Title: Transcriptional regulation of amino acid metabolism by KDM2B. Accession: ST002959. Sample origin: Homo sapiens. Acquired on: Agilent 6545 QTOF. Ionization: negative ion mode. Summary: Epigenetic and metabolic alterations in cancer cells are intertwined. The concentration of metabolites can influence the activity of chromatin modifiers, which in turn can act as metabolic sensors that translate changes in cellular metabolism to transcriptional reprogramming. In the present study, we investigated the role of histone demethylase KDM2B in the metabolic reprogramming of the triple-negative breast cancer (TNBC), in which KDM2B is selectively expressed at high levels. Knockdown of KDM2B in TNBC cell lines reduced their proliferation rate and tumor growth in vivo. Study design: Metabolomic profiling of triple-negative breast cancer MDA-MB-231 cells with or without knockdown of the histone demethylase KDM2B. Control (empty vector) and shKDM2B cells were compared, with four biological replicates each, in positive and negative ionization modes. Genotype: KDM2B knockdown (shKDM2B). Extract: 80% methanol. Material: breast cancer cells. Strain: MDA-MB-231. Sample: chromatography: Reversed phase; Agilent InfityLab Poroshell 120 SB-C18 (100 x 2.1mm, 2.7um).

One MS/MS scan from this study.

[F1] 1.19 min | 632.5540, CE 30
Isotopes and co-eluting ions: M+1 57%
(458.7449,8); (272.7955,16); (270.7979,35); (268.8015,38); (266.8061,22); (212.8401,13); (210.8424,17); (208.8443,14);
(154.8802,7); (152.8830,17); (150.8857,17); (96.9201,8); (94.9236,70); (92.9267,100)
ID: Reads as inorganic or metal-containing ion.
